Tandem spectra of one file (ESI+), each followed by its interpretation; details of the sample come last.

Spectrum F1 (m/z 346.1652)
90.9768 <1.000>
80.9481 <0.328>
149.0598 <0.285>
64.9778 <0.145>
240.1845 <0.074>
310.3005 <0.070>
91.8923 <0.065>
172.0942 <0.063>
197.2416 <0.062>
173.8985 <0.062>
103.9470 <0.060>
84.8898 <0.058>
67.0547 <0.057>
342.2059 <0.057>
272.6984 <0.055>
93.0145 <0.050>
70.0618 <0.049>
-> Ion formula probably C19H24NO5+. This ion alone may not settle the call. Some main peaks are unassigned, so the spectrum may be mixed. RT 5.2 min.

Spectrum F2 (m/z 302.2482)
302.2480 <1.000> (C20H32NO+ precursor)
90.9767 <0.139>
190.1228 <0.119> (C12H16NO+)
267.1956 <0.081>
95.0855 <0.069> (C7H11+)
113.0596 <0.068>
109.1014 <0.061> (C8H13+)
180.1020 <0.058>
107.0857 <0.058> (C8H11+)
249.1852 <0.056>
218.1541 <0.054> (C14H20NO+)
101.0598 <0.048>
97.0648 <0.048> (C6H9O+)
121.1013 <0.043> (C9H13+)
81.0700 <0.041> (C6H9+)
97.1012 <0.039> (C7H13+)
85.0650 <0.036> (C5H9O+)
162.0914 <0.031> (C10H12NO+)
115.0756 <0.031>
123.1169 <0.031> (C9H15+)
105.0700 <0.030> (C8H9+)
83.0857 <0.030> (C6H11+)
-> Ion formula probably C20H32NO+. (p = 0.60). RT 4.4 min.

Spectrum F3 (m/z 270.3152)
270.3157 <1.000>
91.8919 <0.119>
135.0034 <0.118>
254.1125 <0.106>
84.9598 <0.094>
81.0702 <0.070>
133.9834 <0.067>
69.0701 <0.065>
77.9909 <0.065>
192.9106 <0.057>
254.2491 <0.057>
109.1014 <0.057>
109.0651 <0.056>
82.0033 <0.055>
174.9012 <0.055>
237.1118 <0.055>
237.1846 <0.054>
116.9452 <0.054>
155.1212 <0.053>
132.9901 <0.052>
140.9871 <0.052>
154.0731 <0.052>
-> Ion formula probably C18H40N+. Possibly formed in the source. RT 5.2 min.

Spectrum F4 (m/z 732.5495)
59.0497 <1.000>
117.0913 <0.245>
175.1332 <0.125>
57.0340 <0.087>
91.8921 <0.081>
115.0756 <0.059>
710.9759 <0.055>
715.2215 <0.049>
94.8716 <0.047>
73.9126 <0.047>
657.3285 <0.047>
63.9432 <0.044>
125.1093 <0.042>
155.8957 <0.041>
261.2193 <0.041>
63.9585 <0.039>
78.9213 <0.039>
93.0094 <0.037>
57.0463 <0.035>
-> By mass alone: 117.0913 C6H13O2+, 115.0756 C6H11O2+, 59.0497 C3H7O+, 57.0340 C3H5O+. Formula: undetermined. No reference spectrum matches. RT 5.0 min.

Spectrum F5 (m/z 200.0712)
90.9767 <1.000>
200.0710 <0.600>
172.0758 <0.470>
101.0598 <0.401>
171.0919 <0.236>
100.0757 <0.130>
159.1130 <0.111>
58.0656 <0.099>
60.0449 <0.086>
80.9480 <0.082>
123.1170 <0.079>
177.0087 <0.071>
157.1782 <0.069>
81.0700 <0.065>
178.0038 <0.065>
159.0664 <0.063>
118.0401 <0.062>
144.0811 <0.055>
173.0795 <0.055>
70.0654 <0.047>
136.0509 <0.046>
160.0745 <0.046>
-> Neutral losses: CO to 172.0758. By mass alone: 144.0811 C10H10N+, 60.0449 C2H6NO+, 58.0656 C3H8N+. Formula: undetermined. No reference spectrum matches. RT 8.3 min.

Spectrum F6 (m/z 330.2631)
165.0548 <1.000>
149.0599 <0.931> (C9H9O2+)
121.0286 <0.354> (C7H5O2+)
105.0336 <0.077> (C7H5O+)
177.1640 <0.072> (C13H21+)
166.0580 <0.065>
150.0631 <0.058>
95.0856 <0.057> (C7H11+)
121.1013 <0.042> (C9H13+)
295.2269 <0.038>
123.0805 <0.037>
107.0856 <0.032>
125.0964 <0.029>
81.0700 <0.028>
90.9768 <0.027>
99.0806 <0.026>
277.2158 <0.025>
113.0964 <0.025>
69.0702 <0.024>
122.0316 <0.024>
93.0699 <0.022>
109.1014 <0.021>
-> Ion C18H36NO4+, likely [M+NH4]+ of C18H32O4; structure open. (p = 0.86). RT 4.4 min.

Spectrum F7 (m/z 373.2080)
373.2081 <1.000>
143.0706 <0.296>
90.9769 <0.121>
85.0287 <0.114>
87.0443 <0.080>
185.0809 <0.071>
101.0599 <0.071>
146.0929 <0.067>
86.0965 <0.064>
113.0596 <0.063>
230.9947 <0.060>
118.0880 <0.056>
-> By mass alone: 146.0929 C5H12N3O2+, 143.0706 C7H11O3+, 113.0596 C6H9O2+, 101.0599 C5H9O2+, 87.0443 C4H7O2+, 86.0965 C5H12N+, 85.0287 C4H5O2+. Formula: undetermined. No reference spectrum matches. RT 1.6 min.

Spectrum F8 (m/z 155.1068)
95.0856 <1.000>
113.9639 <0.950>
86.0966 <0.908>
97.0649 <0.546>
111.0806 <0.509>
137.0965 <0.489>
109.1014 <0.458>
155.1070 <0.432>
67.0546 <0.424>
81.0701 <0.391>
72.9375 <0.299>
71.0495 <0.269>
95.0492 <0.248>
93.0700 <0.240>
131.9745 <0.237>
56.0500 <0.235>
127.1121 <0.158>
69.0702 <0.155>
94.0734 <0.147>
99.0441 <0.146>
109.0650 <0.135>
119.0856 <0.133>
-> Neutral losses: H2O to 137.0965, CO to 127.1121, CH2O2 to 109.1014, C2H4O2 to 95.0856. By mass alone: 137.0965 C9H13O+, 127.1121 C8H15O+, 111.0806 C7H11O+, 109.1014 C8H13+, 109.0650 C7H9O+, 99.0441 C5H7O2+, 97.0649 C6H9O+, 95.0856 C7H11+, 95.0492 C6H7O+, 93.0700 C7H9+, 86.0966 C5H12N+, 81.0701 C6H9+, 71.0495 C4H7O+, 69.0702 C5H9+, 67.0546 C5H7+. Formula: undetermined. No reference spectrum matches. RT 2.5 min.

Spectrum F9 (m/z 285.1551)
285.1552 <1.000> (C12H21N4O4+ precursor)
116.0708 <0.334> (C5H10NO2+)
143.1182 <0.141> (C7H15N2O+)
70.0655 <0.061> (C4H8N+)
86.0964 <0.045> (C5H12N+)
84.0808 <0.041> (C5H10N+)
168.0765 <0.032> (C7H10N3O2+)
239.1501 <0.028> (C11H19N4O2+)
171.1127 <0.028> (C8H15N2O2+)
124.0871 <0.028> (C6H10N3+)
239.0591 <0.023>
267.1567 <0.021>
93.0698 <0.019> (C7H9+)
89.0597 <0.018> (C4H9O2+)
185.1036 <0.018> (C7H13N4O2+)
198.1130 <0.018> (C10H16NO3+)
257.0685 <0.017>
233.0808 <0.016>
75.0554 <0.016> (C2H7N2O+)
101.0597 <0.015> (C5H9O2+)
172.0628 <0.014>
141.0918 <0.012>
-> Ion formula probably C12H21N4O4+. Likely class: Carboxylic acids and derivatives. (p = 0.73). RT 1.9 min.

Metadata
Organism or sample type: Homo sapiens
Mass spectrometer: Q Exactive
Study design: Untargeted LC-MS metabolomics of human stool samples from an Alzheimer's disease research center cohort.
Material: stool
Title: U19 Stanford ADRC Samples
Tags: metabolomics, stool samples
